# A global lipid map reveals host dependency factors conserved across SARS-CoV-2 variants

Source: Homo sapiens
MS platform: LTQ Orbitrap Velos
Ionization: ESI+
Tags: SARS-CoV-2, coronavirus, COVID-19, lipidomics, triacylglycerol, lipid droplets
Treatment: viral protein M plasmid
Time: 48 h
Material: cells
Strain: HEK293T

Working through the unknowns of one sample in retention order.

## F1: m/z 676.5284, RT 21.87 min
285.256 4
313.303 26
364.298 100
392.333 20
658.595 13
Likely the lipid PE O-32:1 (C37H74NO7P, [M+H]+). A better scan would help confirm this. Estimated probability 0.75.

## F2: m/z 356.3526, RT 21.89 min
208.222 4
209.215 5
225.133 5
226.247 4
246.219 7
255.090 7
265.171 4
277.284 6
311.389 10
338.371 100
Composition C22H46NO2+; not identified further.

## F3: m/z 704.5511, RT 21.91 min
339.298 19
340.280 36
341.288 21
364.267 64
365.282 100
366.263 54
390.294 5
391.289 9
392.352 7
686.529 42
Tentative composition C39H77NO7P+. The selected precursor is its M+2 isotope peak. Estimated probability 0.66.

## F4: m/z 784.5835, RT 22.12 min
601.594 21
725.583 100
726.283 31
A weak lead: PC 34:0, C42H84NO8P, [M+Na]+. A better scan would help confirm this. Estimated probability 0.62.

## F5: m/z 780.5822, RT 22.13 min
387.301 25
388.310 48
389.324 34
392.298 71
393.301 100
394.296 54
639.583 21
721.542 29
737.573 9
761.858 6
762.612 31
Tentative composition C45H81NO7P+. The selected precursor is its M+2 isotope peak. Estimated probability 0.63.

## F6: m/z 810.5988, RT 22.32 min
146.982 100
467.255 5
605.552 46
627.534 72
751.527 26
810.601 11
Tentative composition C44H86NNaO8P+. A better scan would help confirm this. Estimated probability 0.86.

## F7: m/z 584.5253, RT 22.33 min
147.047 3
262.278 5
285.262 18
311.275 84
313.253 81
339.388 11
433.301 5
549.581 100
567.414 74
Tentative composition C35H70NO5+. Some main peaks are unassigned, so the spectrum may be mixed.

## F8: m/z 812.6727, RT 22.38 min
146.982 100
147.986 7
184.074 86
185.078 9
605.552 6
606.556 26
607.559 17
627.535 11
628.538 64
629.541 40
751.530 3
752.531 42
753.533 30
Tentative composition C47H92N2O6P+. The selected precursor is its M+1 isotope peak.

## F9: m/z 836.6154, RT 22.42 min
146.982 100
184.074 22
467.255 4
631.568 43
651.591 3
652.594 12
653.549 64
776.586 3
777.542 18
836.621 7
Ion C46H88NNaO8P+, likely [M+Na]+ of C46H88NO8P; structure open. Class: Glycerophospholipids. A better scan would help confirm this. Estimated probability 0.79.

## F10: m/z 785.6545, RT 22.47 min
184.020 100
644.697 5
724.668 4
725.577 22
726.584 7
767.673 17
Tentative composition C45H90N2O6P+.

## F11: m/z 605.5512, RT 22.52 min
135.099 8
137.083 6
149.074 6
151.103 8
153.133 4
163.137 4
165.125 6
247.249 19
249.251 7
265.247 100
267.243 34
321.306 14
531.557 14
Tentative composition C39H73O4+. A better scan would help confirm this. Some main peaks are unassigned, so the spectrum may be mixed.

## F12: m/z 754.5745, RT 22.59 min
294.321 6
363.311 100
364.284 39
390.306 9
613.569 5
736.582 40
Tentative composition C43H81NO7P+. A better scan would help confirm this.

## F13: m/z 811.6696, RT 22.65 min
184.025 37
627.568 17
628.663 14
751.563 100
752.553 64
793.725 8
Tentative composition C47H92N2O6P+. A better scan would help confirm this. Some main peaks are unassigned, so the spectrum may be mixed.

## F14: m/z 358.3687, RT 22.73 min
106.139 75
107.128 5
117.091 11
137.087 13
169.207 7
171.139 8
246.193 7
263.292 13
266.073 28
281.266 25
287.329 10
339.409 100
Tentative composition C22H48NO2+.

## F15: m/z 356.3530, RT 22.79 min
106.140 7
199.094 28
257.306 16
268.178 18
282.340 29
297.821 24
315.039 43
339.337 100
Composition C22H46NO2+; not identified further. Some main peaks are unassigned, so the spectrum may be mixed.
